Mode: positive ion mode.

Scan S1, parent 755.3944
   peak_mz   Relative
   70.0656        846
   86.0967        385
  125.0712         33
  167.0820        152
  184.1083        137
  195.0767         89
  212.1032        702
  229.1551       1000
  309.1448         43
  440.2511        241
Ion C33H55N8O12+, likely [M+H]+ of C33H54N8O12; structure open. Observed at 4.8 min.
Peak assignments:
  70.0656 C4H8N+
  86.0967 C5H12N+
  167.0820 C8H11N2O2+
  184.1083 C8H14N3O2+
  195.0767 C9H11N2O3+
  212.1032 C9H14N3O3+
  229.1551 C11H21N2O3+
  309.1448 C15H21N2O5+

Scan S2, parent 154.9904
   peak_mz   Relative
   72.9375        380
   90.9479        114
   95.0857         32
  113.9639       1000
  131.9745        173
Reads as inorganic or metal-containing ion. Observed at 4.7 min.

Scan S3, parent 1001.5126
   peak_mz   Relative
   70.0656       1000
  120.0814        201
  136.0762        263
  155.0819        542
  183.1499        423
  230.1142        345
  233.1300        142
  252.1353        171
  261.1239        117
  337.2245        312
[M+H]+ of C50H68N10O12; a weak lead is CCC(C)C(NC(=O)C1CCCN1C(=O)CNC(=O)C1CCCN1C(=O)C(Cc1ccccc1)NC(=O)C1CCCN1C(=O)C(N)Cc1ccc(O)cc1)C(=O)N1CCCC1C(=O)NC(CC(N)=O)C(=O)O or something close to it. Observed at 5.5 min.
Candidates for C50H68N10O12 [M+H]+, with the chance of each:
  CCC(C)C(NC(=O)C1CCCN1C(=O)CNC(=O)C1CCCN1C(=O)C(Cc1ccccc1)NC(=O)C1CCCN1C(=O)C(N)Cc1ccc(O)cc1)C(=O)N1CCCC1C(=O)NC(CC(N)=O)C(=O)O, p=41%
  something else, p=59%
Peak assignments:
  70.0656 C4H8N+
  120.0814 C8H10N+
  136.0762 C8H10NO+
  155.0819 C7H11N2O2+
  183.1499 C10H19N2O+
  230.1142 C9H16N3O4+
  252.1353 C12H18N3O3+
  261.1239 C14H17N2O3+
  337.2245 C17H29N4O3+

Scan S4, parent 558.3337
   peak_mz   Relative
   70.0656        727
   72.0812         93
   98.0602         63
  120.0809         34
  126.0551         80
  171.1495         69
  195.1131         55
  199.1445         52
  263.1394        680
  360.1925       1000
Tentative formulas, best first: C34H44N3O4+ (score 0.53, explains 100%). The first would be C34H43N3O4 as [M+H]+. Under C34H44N3O4+: peaks explained: 360.1925 C19H26N3O4+, 263.1394 C14H19N2O3+, 199.1445 C10H19N2O2+, 195.1131 C10H15N2O2+, 171.1495 C9H19N2O+, 126.0551 C6H8NO2+, 98.0602 C5H8NO+, 72.0812 C4H10N+, 70.0656 C4H8N+. Observed at 5.1 min.

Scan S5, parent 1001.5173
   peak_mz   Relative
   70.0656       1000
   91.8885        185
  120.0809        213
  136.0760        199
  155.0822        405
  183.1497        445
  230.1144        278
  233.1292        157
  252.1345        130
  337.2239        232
Low-mass fragments fit 155.0822 C7H11N2O2+, 136.0760 C8H10NO+, 120.0809 C8H10N+, 70.0656 C4H8N+. Observed at 5.5 min.

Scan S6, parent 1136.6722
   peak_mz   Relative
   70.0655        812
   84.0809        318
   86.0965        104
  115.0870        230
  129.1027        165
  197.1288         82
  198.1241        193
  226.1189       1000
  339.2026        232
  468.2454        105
Low-mass fragments fit 129.1027 C6H13N2O+, 115.0870 C5H11N2O+, 86.0965 C5H12N+, 84.0809 C5H10N+, 70.0655 C4H8N+. Observed at 4.9 min.

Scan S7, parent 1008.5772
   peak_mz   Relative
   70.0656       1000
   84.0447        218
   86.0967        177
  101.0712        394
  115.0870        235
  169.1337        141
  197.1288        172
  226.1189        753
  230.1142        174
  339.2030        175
Tentative composition C46H78N11O14+. Observed at 5.3 min.
Peak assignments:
  70.0656 C4H8N+
  84.0447 C4H6NO+
  86.0967 C5H12N+
  101.0712 C4H9N2O+
  115.0870 C5H11N2O+
  169.1337 C9H17N2O+
  197.1288 C10H17N2O2+
  226.1189 C10H16N3O3+
  230.1142 C9H16N3O4+

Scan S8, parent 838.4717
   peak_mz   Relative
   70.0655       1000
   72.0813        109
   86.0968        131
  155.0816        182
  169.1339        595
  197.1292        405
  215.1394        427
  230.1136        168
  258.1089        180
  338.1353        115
Ion C38H64N9O12+, likely [M+NH4]+ of C38H60N8O12; structure open. Observed at 4.9 min.
Candidates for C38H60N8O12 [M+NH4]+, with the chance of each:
  CC(C)CC(NC(=O)C(NC(=O)C1CCCN1C(=O)C(CCC(=O)O)NC(=O)C1CCC(=O)N1)C(C)C)C(=O)NCC(=O)N1CCCC1C(=O)NC(C(=O)O)C(C)C (in silico), p=21%
  something else, p=79%
Peak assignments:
  70.0655 C4H8N+
  72.0813 C4H10N+
  86.0968 C5H12N+
  155.0816 C7H11N2O2+
  169.1339 C9H17N2O+
  197.1292 C10H17N2O2+
  215.1394 C10H19N2O3+
  230.1136 C9H16N3O4+
  258.1089 C10H16N3O5+
  338.1353 C15H20N3O6+

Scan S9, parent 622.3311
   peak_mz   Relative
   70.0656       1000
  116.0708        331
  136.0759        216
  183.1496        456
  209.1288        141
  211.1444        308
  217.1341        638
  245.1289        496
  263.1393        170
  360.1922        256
Low-mass fragments fit 136.0759 C8H10NO+, 116.0708 C5H10NO2+, 70.0656 C4H8N+. Observed at 5.6 min.

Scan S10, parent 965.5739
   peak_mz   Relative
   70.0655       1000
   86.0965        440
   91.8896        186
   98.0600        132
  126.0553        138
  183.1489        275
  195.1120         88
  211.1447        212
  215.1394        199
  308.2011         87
Low-mass fragments fit 126.0553 C6H8NO2+, 98.0600 C5H8NO+, 86.0965 C5H12N+, 70.0655 C4H8N+. Observed at 5.2 min.

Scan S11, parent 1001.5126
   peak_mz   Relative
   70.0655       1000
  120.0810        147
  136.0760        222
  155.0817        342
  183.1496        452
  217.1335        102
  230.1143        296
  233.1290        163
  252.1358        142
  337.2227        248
[M+H]+ of C50H68N10O12; a weak lead is CCC(C)C(NC(=O)C1CCCN1C(=O)CNC(=O)C1CCCN1C(=O)C(Cc1ccccc1)NC(=O)C1CCCN1C(=O)C(N)Cc1ccc(O)cc1)C(=O)N1CCCC1C(=O)NC(CC(N)=O)C(=O)O or something close to it. Observed at 5.5 min.
Candidates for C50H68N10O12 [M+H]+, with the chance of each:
  CCC(C)C(NC(=O)C1CCCN1C(=O)CNC(=O)C1CCCN1C(=O)C(Cc1ccccc1)NC(=O)C1CCCN1C(=O)C(N)Cc1ccc(O)cc1)C(=O)N1CCCC1C(=O)NC(CC(N)=O)C(=O)O, p=41%
  something else, p=59%
Peak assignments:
  70.0655 C4H8N+
  120.0810 C8H10N+
  136.0760 C8H10NO+
  155.0817 C7H11N2O2+
  183.1496 C10H19N2O+
  217.1335 C13H17N2O+
  233.1290 C13H17N2O2+
  252.1358 C14H20O4+•
  337.2227 C16H33O7+

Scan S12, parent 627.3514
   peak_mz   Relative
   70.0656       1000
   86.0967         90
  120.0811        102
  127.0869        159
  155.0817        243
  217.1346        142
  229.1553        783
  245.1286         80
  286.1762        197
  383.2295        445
[M+H]+ of C32H46N6O7; probably Isoleucine, L-prolyl-phenylalanyl-prolylglycyl-prolyl-, CCC(C)C(NC(=O)C1CCCN1C(=O)CNC(=O)C1CCCN1C(=O)C(Cc1ccccc1)NC(=O)C1CCCN1)C(=O)O or a near isomer. Class: Polypeptides. Observed at 5.2 min.
Candidates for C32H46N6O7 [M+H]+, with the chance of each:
  Isoleucine, L-prolyl-phenylalanyl-prolylglycyl-prolyl-, CCC(C)C(NC(=O)C1CCCN1C(=O)CNC(=O)C1CCCN1C(=O)C(Cc1ccccc1)NC(=O)C1CCCN1)C(=O)O, p=74%
  something else, p=26%
Peak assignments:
  70.0656 C4H8N+
  86.0967 C5H12N+
  120.0811 C8H10N+
  127.0869 C6H11N2O+
  155.0817 C7H11N2O2+
  217.1346 C13H17N2O+
  229.1553 C11H21N2O3+
  245.1286 C14H17N2O2+
  286.1762 C13H24N3O4+
  383.2295 C18H31N4O5+

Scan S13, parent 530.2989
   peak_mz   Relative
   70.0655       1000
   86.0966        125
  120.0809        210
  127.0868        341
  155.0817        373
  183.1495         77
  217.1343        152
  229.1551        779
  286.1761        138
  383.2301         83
[M+H]+ of C27H39N5O6; a weak lead is CCC(C)C(NC(=O)C1CCCN1C(=O)CNC(=O)C1CCCN1C(=O)C(N)Cc1ccccc1)C(=O)O or something close to it. Class: Polypeptides. Observed at 4.9 min.
Candidates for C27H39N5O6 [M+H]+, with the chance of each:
  CCC(C)C(NC(=O)C1CCCN1C(=O)CNC(=O)C1CCCN1C(=O)C(N)Cc1ccccc1)C(=O)O, p=40%
  CC(C)CC(NC(=O)C1CCCN1C(=O)CNC(=O)C1CCCN1C(=O)C(N)Cc1ccccc1)C(=O)O (in silico), p=4%
  something else, p=56%
Peak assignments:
  70.0655 C4H8N+
  86.0966 C5H12N+
  120.0809 C8H10N+
  127.0868 C6H11N2O+
  155.0817 C7H11N2O2+
  183.1495 C10H19N2O+
  217.1343 C13H17N2O+
  229.1551 C11H21N2O3+
  286.1761 C13H24N3O4+
  383.2301 C18H31N4O5+

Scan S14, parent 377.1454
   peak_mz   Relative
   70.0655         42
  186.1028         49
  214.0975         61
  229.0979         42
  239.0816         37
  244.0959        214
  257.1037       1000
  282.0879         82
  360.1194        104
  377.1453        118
[M+H]+ of C17H20N4O6, probably Riboflavin, Cc1cc2nc3c(=O)[nH]c(=O)nc-3n(CC(O)C(O)C(O)CO)c2cc1C. Class: Pteridines and derivatives. Observed at 5.2 min.
Candidates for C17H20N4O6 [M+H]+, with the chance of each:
  Riboflavin, Cc1cc2nc3c(=O)[nH]c(=O)nc-3n(CC(O)C(O)C(O)CO)c2cc1C, p=81%
  something else, p=19%
Peak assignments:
  70.0655 C4H8N+
  186.1028 C11H12N3+
  214.0975 C12H12N3O+
  229.0979 C13H13N2O2+
  244.0959 C12H12N4O2+•
  257.1037 C13H13N4O2+
  282.0879 C15H12N3O3+
  360.1194 C17H18N3O6+
  377.1453 C17H21N4O6+ (precursor)

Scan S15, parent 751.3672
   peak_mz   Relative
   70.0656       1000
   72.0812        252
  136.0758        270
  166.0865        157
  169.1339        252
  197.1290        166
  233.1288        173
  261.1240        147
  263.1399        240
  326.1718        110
[M+H]+ of C38H50N6O10; a weak lead is CC(C)C(NC(=O)C1CCCN1C(=O)C(N)Cc1ccc(O)cc1)C(=O)NC(CCC(=O)O)C(=O)N1CCCC1C(=O)NC(Cc1ccccc1)C(=O)O or something close to it. Class: Carboxylic acids and derivatives. Observed at 5.4 min.
Candidates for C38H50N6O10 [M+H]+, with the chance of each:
  CC(C)C(NC(=O)C1CCCN1C(=O)C(N)Cc1ccc(O)cc1)C(=O)NC(CCC(=O)O)C(=O)N1CCCC1C(=O)NC(Cc1ccccc1)C(=O)O, p=63%
  something else, p=37%
Peak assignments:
  70.0656 C4H8N+
  72.0812 C4H10N+
  136.0758 C8H10NO+
  166.0865 C9H12NO2+
  169.1339 C9H17N2O+
  197.1290 C10H17N2O2+
  233.1288 C13H17N2O2+
  261.1240 C14H17N2O3+
  263.1399 C14H19N2O3+
  326.1718 C15H24N3O5+

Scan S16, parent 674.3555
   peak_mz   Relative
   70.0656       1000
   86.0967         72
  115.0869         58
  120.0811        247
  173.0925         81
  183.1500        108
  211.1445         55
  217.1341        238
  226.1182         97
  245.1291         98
[M+H]+ of C32H47N7O9; a weak lead is CC(C)C(NC(=O)C(CO)NC(=O)C(CCC(N)=O)NC(=O)C1CCCN1C(=O)C1CCCN1C(=O)C(N)Cc1ccccc1)C(=O)O or something close to it. Class: Polypeptides. Observed at 4.8 min.
Candidates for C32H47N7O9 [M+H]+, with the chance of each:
  CC(C)C(NC(=O)C(CO)NC(=O)C(CCC(N)=O)NC(=O)C1CCCN1C(=O)C1CCCN1C(=O)C(N)Cc1ccccc1)C(=O)O, p=69%
  something else, p=31%
Peak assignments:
  70.0656 C4H8N+
  86.0967 C5H12N+
  115.0869 C5H11N2O+
  120.0811 C8H10N+
  173.0925 C7H13N2O3+
  183.1500 C10H19N2O+
  211.1445 C11H19N2O2+
  217.1341 C13H17N2O+
  226.1182 C10H16N3O3+
  245.1291 C14H17N2O2+

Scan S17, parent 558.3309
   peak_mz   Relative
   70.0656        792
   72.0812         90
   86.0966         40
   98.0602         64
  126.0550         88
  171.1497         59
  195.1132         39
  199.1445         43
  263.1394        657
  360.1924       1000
[M+H]+ of C29H43N5O6; probably CC(C)C(N)C(=O)NC(C(=O)N1CCCC1C(=O)N1CCCC1C(=O)NC(Cc1ccccc1)C(=O)O)C(C)C or a near isomer. Class: Polypeptides. Observed at 4.9 min.
Candidates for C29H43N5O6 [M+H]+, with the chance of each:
  CC(C)C(N)C(=O)NC(C(=O)N1CCCC1C(=O)N1CCCC1C(=O)NC(Cc1ccccc1)C(=O)O)C(C)C, p=76%
  something else, p=24%
Peak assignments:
  70.0656 C4H8N+
  72.0812 C4H10N+
  98.0602 C5H8NO+
  126.0550 C6H8NO2+
  171.1497 C9H19N2O+
  199.1445 C10H19N2O2+
  263.1394 C14H19N2O3+
  360.1924 C19H26N3O4+

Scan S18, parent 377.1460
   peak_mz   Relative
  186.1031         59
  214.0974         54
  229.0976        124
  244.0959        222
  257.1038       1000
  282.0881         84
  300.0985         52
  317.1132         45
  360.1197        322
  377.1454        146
[M+H]+ of C17H20N4O6, probably Riboflavin, Cc1cc2nc3c(=O)[nH]c(=O)nc-3n(CC(O)C(O)C(O)CO)c2cc1C. Class: Pteridines and derivatives. Observed at 5.4 min.
Candidates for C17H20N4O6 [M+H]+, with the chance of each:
  Riboflavin, Cc1cc2nc3c(=O)[nH]c(=O)nc-3n(CC(O)C(O)C(O)CO)c2cc1C, p=81%
  something else, p=19%
Peak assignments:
  186.1031 C11H12N3+
  214.0974 C12H12N3O+
  229.0976 C13H13N2O2+
  244.0959 C12H12N4O2+•
  257.1038 C13H13N4O2+
  282.0881 C15H12N3O3+
  300.0985 C15H14N3O4+
  317.1132 C16H17N2O5+
  360.1197 C17H18N3O6+
  377.1454 C17H21N4O6+ (precursor)

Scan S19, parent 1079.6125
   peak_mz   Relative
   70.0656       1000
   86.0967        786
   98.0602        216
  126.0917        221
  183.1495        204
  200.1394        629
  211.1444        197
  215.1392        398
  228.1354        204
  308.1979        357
[M+H]+ of C49H82N12O15; a weak lead is CCC(C)C(NC(=O)C(N)CC(N)=O)C(=O)N1CCCC1C(=O)N1CCCC1C(=O)NC(CC(C)C)C(=O)NC(C(=O)NC(CCC(N)=O)C(=O)NC(C(=O)N1CCCC1C(=O)NC(C(=O)O)C(C)C)C(C)O)C(C)O or something close to it. Observed at 5.2 min.
Candidates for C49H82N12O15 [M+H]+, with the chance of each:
  CCC(C)C(NC(=O)C(N)CC(N)=O)C(=O)N1CCCC1C(=O)N1CCCC1C(=O)NC(CC(C)C)C(=O)NC(C(=O)NC(CCC(N)=O)C(=O)NC(C(=O)N1CCCC1C(=O)NC(C(=O)O)C(C)C)C(C)O)C(C)O, p=25%
  something else, p=75%
Peak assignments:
  70.0656 C4H8N+
  86.0967 C5H12N+
  98.0602 C5H8NO+
  126.0917 C7H12NO+
  183.1495 C10H19N2O+
  200.1394 C9H18N3O2+
  211.1444 C11H19N2O2+
  215.1392 C10H19N2O3+
  228.1354 C10H18N3O3+
  308.1979 C16H26N3O3+

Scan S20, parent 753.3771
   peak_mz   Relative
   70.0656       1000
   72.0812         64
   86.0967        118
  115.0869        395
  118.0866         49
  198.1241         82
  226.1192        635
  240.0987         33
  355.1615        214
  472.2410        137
Ion C33H53N8O12+, likely [M+H]+ of C33H52N8O12; structure open. Class: Polypeptides. Observed at 5.2 min.
Candidates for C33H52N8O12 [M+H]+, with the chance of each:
  CC(C)CC(NC(=O)CNC(=O)C1CCC(=O)N1)C(=O)N1CCCC1C(=O)NC(CCC(N)=O)C(=O)NC(CCC(=O)O)C(=O)NC(C(=O)O)C(C)C (in silico), p=6%
  CCC(C)C(NC(=O)CNC(=O)C1CCC(=O)N1)C(=O)N1CCCC1C(=O)NC(CCC(N)=O)C(=O)NC(CCC(=O)O)C(=O)NC(C(=O)O)C(C)C (in silico), p=4%
  something else, p=90%
Peak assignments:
  70.0656 C4H8N+
  72.0812 C4H10N+
  86.0967 C5H12N+
  115.0869 C5H11N2O+
  118.0866 C5H12NO2+
  198.1241 C9H16N3O2+
  226.1192 C10H16N3O3+

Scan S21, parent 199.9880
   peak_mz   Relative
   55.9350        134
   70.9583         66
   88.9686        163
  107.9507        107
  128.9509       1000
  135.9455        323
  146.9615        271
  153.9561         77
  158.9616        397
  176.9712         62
Reads as inorganic or metal-containing ion. Observed at 5.5 min.

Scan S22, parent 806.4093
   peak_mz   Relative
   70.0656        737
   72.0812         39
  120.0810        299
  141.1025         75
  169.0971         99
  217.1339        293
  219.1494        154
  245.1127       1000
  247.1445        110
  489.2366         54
[M+H]+ of C41H55N7O10; probably CC(NC(=O)C(NC(=O)C(N)Cc1ccccc1)C(C)C)C(=O)N1CCCC1C(=O)NC(Cc1ccccc1)C(=O)N1CCCC1C(=O)NC(CCC(=O)O)C(=O)O or a near isomer. Class: Carboxylic acids and derivatives. Observed at 5.6 min.
Candidates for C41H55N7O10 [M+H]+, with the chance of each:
  CC(NC(=O)C(NC(=O)C(N)Cc1ccccc1)C(C)C)C(=O)N1CCCC1C(=O)NC(Cc1ccccc1)C(=O)N1CCCC1C(=O)NC(CCC(=O)O)C(=O)O, p=74%
  something else, p=26%
Peak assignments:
  70.0656 C4H8N+
  120.0810 C8H10N+
  141.1025 C7H13N2O+
  169.0971 C8H13N2O2+
  217.1339 C13H17N2O+
  219.1494 C13H19N2O+
  247.1445 C14H19N2O2+

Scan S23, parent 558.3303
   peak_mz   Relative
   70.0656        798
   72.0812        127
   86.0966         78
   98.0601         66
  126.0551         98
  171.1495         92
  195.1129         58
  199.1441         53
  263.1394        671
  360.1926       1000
[M+H]+ of C29H43N5O6; probably CC(C)C(N)C(=O)NC(C(=O)N1CCCC1C(=O)N1CCCC1C(=O)NC(Cc1ccccc1)C(=O)O)C(C)C or a near isomer. Class: Polypeptides. Observed at 4.8 min.
Candidates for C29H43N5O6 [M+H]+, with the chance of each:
  CC(C)C(N)C(=O)NC(C(=O)N1CCCC1C(=O)N1CCCC1C(=O)NC(Cc1ccccc1)C(=O)O)C(C)C, p=77%
  something else, p=23%
Peak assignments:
  70.0656 C4H8N+
  72.0812 C4H10N+
  86.0966 C5H12N+
  98.0601 C5H8NO+
  126.0551 C6H8NO2+
  171.1495 C9H19N2O+
  195.1129 C10H15N2O2+
  199.1441 C10H19N2O2+
  263.1394 C14H19N2O3+
  360.1926 C19H26N3O4+

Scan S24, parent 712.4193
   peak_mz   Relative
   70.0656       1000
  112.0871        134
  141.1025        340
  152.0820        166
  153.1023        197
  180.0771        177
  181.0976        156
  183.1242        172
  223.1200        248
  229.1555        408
Low-mass fragments fit 153.1023 C8H13N2O+, 152.0820 C7H10N3O+, 141.1025 C7H13N2O+, 112.0871 C5H10N3+, 70.0656 C4H8N+. Observed at 5.0 min.

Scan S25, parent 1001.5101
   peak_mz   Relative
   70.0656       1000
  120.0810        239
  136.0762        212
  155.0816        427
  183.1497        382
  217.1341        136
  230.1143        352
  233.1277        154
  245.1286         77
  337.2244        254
[M+H]+ of C50H68N10O12; a weak lead is CCC(C)C(NC(=O)C1CCCN1C(=O)CNC(=O)C1CCCN1C(=O)C(Cc1ccccc1)NC(=O)C1CCCN1C(=O)C(N)Cc1ccc(O)cc1)C(=O)N1CCCC1C(=O)NC(CC(N)=O)C(=O)O or something close to it. Observed at 5.5 min.
Candidates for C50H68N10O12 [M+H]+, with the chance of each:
  CCC(C)C(NC(=O)C1CCCN1C(=O)CNC(=O)C1CCCN1C(=O)C(Cc1ccccc1)NC(=O)C1CCCN1C(=O)C(N)Cc1ccc(O)cc1)C(=O)N1CCCC1C(=O)NC(CC(N)=O)C(=O)O, p=41%
  something else, p=59%
Peak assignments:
  70.0656 C4H8N+
  120.0810 C8H10N+
  136.0762 C8H10NO+
  155.0816 C7H11N2O2+
  183.1497 C10H19N2O+
  217.1341 C13H17N2O+
  233.1277 C11H15N5O+•
  245.1286 C14H17N2O2+
  337.2244 C17H29N4O3+

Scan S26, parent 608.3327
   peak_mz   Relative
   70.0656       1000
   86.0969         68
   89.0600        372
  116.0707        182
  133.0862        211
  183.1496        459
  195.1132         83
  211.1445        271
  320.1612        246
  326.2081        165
Tentative composition C29H46N5O9+. This spectrum alone may not be enough to confirm it. Observed at 5.3 min.
Peak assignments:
  70.0656 C4H8N+
  86.0969 C5H12N+
  89.0600 C4H9O2+
  116.0707 C5H10NO2+
  133.0862 C6H13O3+
  183.1496 C10H19N2O+
  195.1132 C10H15N2O2+
  211.1445 C11H19N2O2+
  320.1612 C16H22N3O4+
  326.2081 C16H28N3O4+

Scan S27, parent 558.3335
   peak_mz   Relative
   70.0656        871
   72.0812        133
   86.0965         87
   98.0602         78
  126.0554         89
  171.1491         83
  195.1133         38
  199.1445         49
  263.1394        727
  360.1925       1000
Tentative formulas, best first: C34H44N3O4+ (score 0.33, explains 96%). Low-mass fragments fit 171.1491 C9H19N2O+, 126.0554 C6H8NO2+, 98.0602 C5H8NO+, 86.0965 C5H12N+, 72.0812 C4H10N+, 70.0656 C4H8N+. Observed at 4.9 min.

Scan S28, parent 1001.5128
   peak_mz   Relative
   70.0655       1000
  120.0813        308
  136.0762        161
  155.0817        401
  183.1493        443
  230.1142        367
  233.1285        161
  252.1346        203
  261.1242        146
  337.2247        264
[M+H]+ of C50H68N10O12; a weak lead is CCC(C)C(NC(=O)C1CCCN1C(=O)CNC(=O)C1CCCN1C(=O)C(Cc1ccccc1)NC(=O)C1CCCN1C(=O)C(N)Cc1ccc(O)cc1)C(=O)N1CCCC1C(=O)NC(CC(N)=O)C(=O)O or something close to it. Observed at 5.6 min.
Candidates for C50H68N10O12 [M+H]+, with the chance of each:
  CCC(C)C(NC(=O)C1CCCN1C(=O)CNC(=O)C1CCCN1C(=O)C(Cc1ccccc1)NC(=O)C1CCCN1C(=O)C(N)Cc1ccc(O)cc1)C(=O)N1CCCC1C(=O)NC(CC(N)=O)C(=O)O, p=41%
  something else, p=59%
Peak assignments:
  70.0655 C4H8N+
  120.0813 C8H10N+
  136.0762 C8H10NO+
  155.0817 C7H11N2O2+
  183.1493 C10H19N2O+
  230.1142 C9H16N3O4+
  233.1285 C13H17N2O2+
  252.1346 C12H18N3O3+
  261.1242 C14H17N2O3+
  337.2247 C17H29N4O3+

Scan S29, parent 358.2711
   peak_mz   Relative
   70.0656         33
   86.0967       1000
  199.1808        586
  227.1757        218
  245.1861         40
Ion C18H36N3O4+, likely [M+H]+ of C18H35N3O4; structure open. Observed at 4.8 min.
Candidates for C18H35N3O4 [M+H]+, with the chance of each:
  Leu-leu-leu, CC(C)CC(N)C(=O)NC(CC(C)C)C(=O)NC(CC(C)C)C(=O)O, p=15%
  Ile-Ile-Ile, CCC(C)C(N)C(=O)NC(C(=O)NC(C(=O)O)C(C)CC)C(C)CC, p=4%
  something else, p=81%
Peak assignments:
  86.0967 C5H12N+
  199.1808 C11H23N2O+
  227.1757 C12H23N2O2+

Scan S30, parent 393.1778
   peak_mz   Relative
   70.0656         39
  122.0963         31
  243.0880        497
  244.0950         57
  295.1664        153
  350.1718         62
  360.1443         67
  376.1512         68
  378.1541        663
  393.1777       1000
[M+H]+ of C18H24N4O6, probably Cc1cc2c(cc1C)N(CC(O)C(O)C(O)CO)c1[nH]c(=O)[nH]c(=O)c1N2C. Observed at 5.6 min.
Candidates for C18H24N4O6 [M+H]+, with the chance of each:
  Cc1cc2c(cc1C)N(CC(O)C(O)C(O)CO)c1[nH]c(=O)[nH]c(=O)c1N2C, p=72%
  something else, p=28%
Peak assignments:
  70.0656 C4H8N+
  122.0963 C8H12N+
  243.0880 C12H11N4O2+
  295.1664 C15H23N2O4+
  350.1718 C17H24N3O5+
  360.1443 C17H20N4O5+•
  376.1512 C18H22N3O6+
  378.1541 C17H22N4O6+•
  393.1777 C18H25N4O6+ (precursor)

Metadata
Organism: Roseburia inulinivorans
MS platform: Q Exactive
Study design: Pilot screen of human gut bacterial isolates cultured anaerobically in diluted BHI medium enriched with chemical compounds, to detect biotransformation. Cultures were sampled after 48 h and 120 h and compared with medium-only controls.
Sample: setting: anaerobic culture; method: C18 reverse phase, positive mode, Q Exactive; medium: diluted BHI (5x) with added chemical compounds; time: 48 h; extract: methanol-water (1:1)
Title: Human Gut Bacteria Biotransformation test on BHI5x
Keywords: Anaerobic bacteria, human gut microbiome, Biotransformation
